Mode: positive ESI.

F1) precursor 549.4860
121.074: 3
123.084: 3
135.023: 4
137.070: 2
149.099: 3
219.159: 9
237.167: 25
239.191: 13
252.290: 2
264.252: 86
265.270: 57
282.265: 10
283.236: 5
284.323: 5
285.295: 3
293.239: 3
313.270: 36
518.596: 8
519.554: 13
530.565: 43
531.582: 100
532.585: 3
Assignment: Ion formula probably C35H65O4+. A better scan would help confirm this. Some main peaks are unassigned, so the spectrum may be mixed. tR 57.6 min.

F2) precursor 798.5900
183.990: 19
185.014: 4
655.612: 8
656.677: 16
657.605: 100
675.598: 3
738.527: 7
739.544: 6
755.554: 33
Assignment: Ion formula probably C45H83NO8P+. The selected precursor is its M+2 isotope peak. tR 57.9 min.

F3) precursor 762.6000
184.039: 100 "C11H6NO2+"
185.039: 23
186.041: 7
378.424: 2
607.515: 4
621.570: 4
663.502: 35
719.650: 3
744.708: 3
Assignment: Tentatively the lipid PC 34:0 (C42H84NO8P, [M+H]+). A better scan would help confirm this. (p = 0.67). tR 58.1 min.

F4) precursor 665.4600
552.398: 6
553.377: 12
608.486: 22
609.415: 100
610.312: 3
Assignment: Ion formula probably C42H64O4P+. The selected precursor is its M+2 isotope peak. tR 57.5 min.

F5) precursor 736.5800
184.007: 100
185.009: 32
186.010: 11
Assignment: Ion formula probably C40H83NO8P+. A better scan would help confirm this. tR 58.0 min.

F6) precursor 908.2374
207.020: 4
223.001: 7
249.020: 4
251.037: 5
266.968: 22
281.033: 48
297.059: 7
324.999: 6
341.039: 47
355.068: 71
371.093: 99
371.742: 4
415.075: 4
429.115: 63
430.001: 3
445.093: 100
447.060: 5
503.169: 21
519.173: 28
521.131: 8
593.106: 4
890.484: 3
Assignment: Reads as siloxane background ion. A better scan would help confirm this. (p = 0.93). tR 58.3 min.

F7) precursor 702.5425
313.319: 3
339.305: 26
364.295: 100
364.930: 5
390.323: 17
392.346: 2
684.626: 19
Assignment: Composition C39H77NO7P+; not identified further. A better scan would help confirm this. tR 58.0 min.

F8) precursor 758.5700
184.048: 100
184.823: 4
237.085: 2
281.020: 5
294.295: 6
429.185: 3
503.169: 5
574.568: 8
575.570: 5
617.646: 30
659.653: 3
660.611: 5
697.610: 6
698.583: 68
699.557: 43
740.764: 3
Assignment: Ion formula probably C40H82NNaO8P+. Another ion of the same compound would help confirm this. tR 57.8 min.

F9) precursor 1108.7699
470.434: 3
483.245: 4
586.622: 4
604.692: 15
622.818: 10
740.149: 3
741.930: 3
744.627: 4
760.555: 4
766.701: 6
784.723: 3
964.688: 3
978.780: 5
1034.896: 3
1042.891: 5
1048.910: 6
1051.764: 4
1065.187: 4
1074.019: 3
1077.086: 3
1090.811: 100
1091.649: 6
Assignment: Ion formula probably C58H110NO18+. A better scan would help confirm this. Some main peaks are unassigned, so the spectrum may be mixed. tR 58.2 min.

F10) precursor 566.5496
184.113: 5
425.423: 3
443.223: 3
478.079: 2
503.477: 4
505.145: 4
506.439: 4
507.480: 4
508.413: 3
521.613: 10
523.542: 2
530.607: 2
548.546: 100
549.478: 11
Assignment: Ion formula probably C36H72NO3+. tR 57.7 min.

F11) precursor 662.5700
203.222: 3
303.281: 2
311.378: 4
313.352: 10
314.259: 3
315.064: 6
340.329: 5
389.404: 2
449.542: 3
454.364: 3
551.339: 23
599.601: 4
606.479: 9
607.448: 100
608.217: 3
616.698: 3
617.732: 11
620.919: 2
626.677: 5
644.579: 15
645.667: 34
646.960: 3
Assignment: Composition C41H76NO5+; not identified further. A better scan would help confirm this. Some main peaks are unassigned, so the spectrum may be mixed. tR 57.8 min.

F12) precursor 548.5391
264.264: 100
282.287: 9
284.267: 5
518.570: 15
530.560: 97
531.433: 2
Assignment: Composition C36H70NO2+; not identified further. A better scan would help confirm this. Some main peaks are unassigned, so the spectrum may be mixed. tR 57.7 min.

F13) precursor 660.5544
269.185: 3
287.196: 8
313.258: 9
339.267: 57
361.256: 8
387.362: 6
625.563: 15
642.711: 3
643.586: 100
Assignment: Ion formula probably C41H74NO5+. A better scan would help confirm this. Some main peaks are unassigned, so the spectrum may be mixed. tR 58.0 min.

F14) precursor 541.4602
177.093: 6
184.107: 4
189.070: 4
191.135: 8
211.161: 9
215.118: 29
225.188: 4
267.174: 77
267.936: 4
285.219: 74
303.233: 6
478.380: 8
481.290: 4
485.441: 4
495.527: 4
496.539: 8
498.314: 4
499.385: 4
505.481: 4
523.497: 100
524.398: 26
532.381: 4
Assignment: Composition C36H61O3+; not identified further. A better scan would help confirm this. tR 57.9 min.

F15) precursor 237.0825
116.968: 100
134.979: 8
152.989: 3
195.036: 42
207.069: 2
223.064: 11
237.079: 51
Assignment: Reads as calcium adduct ion (CaC8H21O3S+). (p = 0.93). tR 57.8 min.

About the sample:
Source: Mus musculus
MS platform: LTQ Orbitrap Velos
Preparation in this study: MPLEx chloroform/methanol extraction of homogenized lung; lipid (organic) phase analyzed by LC-MS/MS on LTQ Orbitrap Velos, positive mode.
Study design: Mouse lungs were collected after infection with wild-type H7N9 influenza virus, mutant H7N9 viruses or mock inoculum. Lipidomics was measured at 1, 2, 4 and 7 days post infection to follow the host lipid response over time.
Time: 1 days
Material: lung
Method: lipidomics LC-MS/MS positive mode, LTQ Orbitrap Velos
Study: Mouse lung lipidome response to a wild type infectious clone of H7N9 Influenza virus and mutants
